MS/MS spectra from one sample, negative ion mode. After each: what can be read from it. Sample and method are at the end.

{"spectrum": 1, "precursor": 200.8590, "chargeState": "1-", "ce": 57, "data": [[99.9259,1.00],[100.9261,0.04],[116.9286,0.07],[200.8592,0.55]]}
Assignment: Reads as inorganic or metal-containing ion. Eluted at 436 s.

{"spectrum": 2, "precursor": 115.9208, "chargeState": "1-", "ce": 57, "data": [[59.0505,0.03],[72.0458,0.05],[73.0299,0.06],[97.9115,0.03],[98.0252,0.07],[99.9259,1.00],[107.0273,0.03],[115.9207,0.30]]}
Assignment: Not annotated. Eluted at 436 s.

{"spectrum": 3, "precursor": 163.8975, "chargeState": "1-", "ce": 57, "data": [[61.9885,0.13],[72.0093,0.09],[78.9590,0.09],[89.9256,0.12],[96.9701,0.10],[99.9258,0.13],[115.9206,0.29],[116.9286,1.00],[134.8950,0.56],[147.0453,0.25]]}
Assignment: Reads as inorganic or metal-containing ion. Eluted at 437 s.

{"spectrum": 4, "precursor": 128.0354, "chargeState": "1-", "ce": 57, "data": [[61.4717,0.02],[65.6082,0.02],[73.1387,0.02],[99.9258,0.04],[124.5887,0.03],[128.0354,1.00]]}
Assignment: Ion formula C5H6NO3-; adduct and structure open. This scan alone may not settle the call. Eluted at 438 s.

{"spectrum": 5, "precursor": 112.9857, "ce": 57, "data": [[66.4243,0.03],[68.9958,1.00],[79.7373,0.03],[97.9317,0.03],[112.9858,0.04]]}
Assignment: Likely Trifluoroacetic acid, O=C(O)C(F)(F)F (C2HF3O2, [M-H]-). Likely class: Carboxylic acids and derivatives. Eluted at 438 s.
Peak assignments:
  68.9958 CF3- (loss of CO2)
  112.9858 precursor
Chance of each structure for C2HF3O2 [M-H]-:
  Trifluoroacetic acid, O=C(O)C(F)(F)F 0.82
  not listed 0.18

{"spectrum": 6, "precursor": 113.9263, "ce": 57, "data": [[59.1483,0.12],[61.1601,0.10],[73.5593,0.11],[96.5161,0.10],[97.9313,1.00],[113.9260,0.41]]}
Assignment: Reads as inorganic or metal-containing ion. This scan alone may not settle the call. Eluted at 438 s.

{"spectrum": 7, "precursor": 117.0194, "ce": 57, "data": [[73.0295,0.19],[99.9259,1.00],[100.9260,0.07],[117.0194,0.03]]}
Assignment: Ion formula C4H5O4-; adduct and structure open. The spectrum may be mixed. Eluted at 440 s.

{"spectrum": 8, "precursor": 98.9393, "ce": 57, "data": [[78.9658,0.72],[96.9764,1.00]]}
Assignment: Reads as inorganic or metal-containing ion. This scan alone may not settle the call. Eluted at 442 s.

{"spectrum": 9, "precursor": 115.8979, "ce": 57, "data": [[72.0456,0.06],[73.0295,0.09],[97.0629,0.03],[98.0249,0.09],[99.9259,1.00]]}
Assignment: Unassigned. The spectrum may be mixed. Eluted at 442 s.

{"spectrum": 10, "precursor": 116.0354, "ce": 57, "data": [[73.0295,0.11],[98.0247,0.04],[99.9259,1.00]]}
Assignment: Ion formula C4H6NO3-; adduct and structure open. Some main peaks are unassigned, so the spectrum may be mixed. The spectrum may be mixed. Eluted at 442 s.

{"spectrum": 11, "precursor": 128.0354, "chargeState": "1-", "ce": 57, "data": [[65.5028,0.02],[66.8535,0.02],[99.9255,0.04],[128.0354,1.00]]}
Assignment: Ion formula C5H6NO3-; adduct and structure open. This scan alone may not settle the call. Eluted at 442 s.

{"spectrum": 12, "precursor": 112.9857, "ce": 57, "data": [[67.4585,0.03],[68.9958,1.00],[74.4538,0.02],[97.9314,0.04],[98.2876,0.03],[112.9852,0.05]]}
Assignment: Likely Trifluoroacetic acid, O=C(O)C(F)(F)F (C2HF3O2, [M-H]-). Likely class: Carboxylic acids and derivatives. Eluted at 443 s.
Peak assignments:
  68.9958 CF3- (loss of CO2)
  112.9852 precursor
Chance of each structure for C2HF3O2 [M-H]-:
  Trifluoroacetic acid, O=C(O)C(F)(F)F 0.82
  not listed 0.18

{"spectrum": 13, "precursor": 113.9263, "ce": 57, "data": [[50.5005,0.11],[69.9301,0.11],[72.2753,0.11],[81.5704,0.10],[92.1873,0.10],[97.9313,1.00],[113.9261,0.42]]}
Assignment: Reads as inorganic or metal-containing ion. This scan alone may not settle the call. Eluted at 443 s.

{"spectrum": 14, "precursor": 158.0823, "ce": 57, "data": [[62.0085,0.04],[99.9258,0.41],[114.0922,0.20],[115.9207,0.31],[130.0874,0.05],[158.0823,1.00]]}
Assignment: Reads as inorganic or metal-containing ion. Eluted at 444 s.

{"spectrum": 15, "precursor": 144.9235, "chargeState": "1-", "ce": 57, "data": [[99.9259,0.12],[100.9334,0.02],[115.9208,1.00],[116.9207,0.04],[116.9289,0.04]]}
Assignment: Reads as inorganic or metal-containing ion. Eluted at 447 s.

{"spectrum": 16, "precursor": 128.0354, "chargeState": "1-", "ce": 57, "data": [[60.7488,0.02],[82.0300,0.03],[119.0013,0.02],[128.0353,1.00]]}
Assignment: Ion formula C5H6NO3-; adduct and structure open. This scan alone may not settle the call. Eluted at 447 s.

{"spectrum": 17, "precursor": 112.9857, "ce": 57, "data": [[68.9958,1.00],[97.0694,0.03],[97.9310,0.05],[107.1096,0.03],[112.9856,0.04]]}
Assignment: Tentatively Trifluoroacetic acid, O=C(O)C(F)(F)F (C2HF3O2, [M-H]-). Likely class: Carboxylic acids and derivatives. Eluted at 448 s.
Peak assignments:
  68.9958 CF3- (loss of CO2)
  112.9856 precursor
Chance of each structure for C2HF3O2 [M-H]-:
  Trifluoroacetic acid, O=C(O)C(F)(F)F 0.69
  2,2-difluoro-2-hydroxyacetyl fluoride, O=C(F)C(O)(F)F 0.06
  3,3,4-trifluorodioxetane, FC1OOC1(F)F 0.04
  not listed 0.21

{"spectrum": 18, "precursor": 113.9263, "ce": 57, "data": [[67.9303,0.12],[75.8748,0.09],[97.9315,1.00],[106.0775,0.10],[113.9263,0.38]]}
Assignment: Reads as inorganic or metal-containing ion. Eluted at 448 s.

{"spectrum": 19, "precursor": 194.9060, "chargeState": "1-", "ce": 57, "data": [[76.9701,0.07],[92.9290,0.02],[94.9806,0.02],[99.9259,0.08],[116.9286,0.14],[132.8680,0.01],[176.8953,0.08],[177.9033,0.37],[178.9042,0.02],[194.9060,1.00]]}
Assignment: Reads as inorganic or metal-containing ion. Eluted at 448 s.

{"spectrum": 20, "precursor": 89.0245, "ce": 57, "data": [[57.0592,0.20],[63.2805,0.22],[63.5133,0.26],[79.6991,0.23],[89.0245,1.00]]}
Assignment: Ion formula C3H5O3-; adduct and structure open. This scan alone may not settle the call. Eluted at 451 s.

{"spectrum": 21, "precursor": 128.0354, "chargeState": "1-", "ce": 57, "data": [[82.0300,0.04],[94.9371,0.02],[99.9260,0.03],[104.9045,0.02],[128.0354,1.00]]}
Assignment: Ion formula C5H6NO3-; adduct and structure open. Eluted at 452 s.

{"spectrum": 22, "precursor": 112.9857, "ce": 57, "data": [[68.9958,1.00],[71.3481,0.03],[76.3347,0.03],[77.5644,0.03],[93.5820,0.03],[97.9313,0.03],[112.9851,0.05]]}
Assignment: Likely Trifluoroacetic acid, O=C(O)C(F)(F)F (C2HF3O2, [M-H]-). Likely class: Carboxylic acids and derivatives. Eluted at 452 s.
Peak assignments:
  68.9958 CF3- (loss of CO2)
  112.9851 precursor
Chance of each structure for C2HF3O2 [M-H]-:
  Trifluoroacetic acid, O=C(O)C(F)(F)F 0.82
  not listed 0.18

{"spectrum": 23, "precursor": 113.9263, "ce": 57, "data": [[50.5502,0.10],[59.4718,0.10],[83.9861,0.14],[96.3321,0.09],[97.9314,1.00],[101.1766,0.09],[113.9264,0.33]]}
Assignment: Reads as inorganic or metal-containing ion. This scan alone may not settle the call. Eluted at 453 s.

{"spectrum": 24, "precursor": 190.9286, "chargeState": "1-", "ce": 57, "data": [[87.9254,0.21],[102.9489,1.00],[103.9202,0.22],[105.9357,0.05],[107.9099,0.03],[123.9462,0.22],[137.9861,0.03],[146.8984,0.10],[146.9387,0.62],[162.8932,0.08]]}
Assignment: Reads as inorganic or metal-containing ion. Eluted at 454 s.

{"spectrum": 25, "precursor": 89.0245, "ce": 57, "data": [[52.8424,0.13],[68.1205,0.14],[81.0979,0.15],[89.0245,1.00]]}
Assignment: Ion formula probably C3H5O3-. This scan alone may not settle the call. Eluted at 456 s.

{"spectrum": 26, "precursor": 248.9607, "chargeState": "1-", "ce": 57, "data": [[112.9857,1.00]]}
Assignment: Reads as inorganic or metal-containing ion. Eluted at 456 s.

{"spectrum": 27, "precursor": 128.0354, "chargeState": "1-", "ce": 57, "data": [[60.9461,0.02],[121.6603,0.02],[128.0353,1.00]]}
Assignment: Ion formula probably C5H6NO3-. This scan alone may not settle the call. Eluted at 457 s.

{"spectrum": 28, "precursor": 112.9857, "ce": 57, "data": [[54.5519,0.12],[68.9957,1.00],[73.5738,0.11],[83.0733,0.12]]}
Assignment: Ion C2F3O2-, likely [M-H]- of C2HF3O2; structure open. Likely class: Carboxylic acids and derivatives. This scan alone may not settle the call. Eluted at 457 s.
Peak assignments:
  68.9957 CF3- (loss of CO2)
Chance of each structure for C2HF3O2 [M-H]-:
  Trifluoroacetic acid, O=C(O)C(F)(F)F 0.48
  2,2-difluoro-2-hydroxyacetyl fluoride, O=C(F)C(O)(F)F 0.14
  not listed 0.38

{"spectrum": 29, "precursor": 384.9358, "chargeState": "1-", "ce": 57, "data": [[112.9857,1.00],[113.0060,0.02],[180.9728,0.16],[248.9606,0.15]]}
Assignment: Probably not a sample metabolite as such: salt cluster ion, C6O6F9Na2-. Eluted at 458 s.

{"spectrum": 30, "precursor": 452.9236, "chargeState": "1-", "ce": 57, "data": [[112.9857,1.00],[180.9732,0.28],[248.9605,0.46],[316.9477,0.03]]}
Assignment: Reads as inorganic or metal-containing ion. Eluted at 459 s.

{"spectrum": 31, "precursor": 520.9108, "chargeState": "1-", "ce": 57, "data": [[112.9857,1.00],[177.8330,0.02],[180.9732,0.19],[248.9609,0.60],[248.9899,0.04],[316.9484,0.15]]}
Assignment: Reads as inorganic or metal-containing ion. Eluted at 459 s.

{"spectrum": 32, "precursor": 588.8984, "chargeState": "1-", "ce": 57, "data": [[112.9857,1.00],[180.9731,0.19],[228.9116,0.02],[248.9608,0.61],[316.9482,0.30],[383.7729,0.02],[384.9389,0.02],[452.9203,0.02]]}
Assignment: Reads as inorganic or metal-containing ion. Eluted at 460 s.

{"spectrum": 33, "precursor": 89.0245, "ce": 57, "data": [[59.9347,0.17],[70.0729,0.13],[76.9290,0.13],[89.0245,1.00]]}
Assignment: Ion formula probably C3H5O3-. Eluted at 461 s.

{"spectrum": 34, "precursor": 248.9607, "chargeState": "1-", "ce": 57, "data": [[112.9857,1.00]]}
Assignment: Probably not a sample metabolite as such: salt cluster ion, C4O4F6Na-. Eluted at 461 s.

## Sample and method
Study organism: Eggerthella lenta
Mass spectrometer: Thermo Q Exactive HF hybrid Orbitrap
Run details: strain: 2243; time point: TP3; arg group: R; time: 44; chromatography: HILIC; ACQUITY UPLC BEH Amide (150 x 2.1mm,1.7um)
Data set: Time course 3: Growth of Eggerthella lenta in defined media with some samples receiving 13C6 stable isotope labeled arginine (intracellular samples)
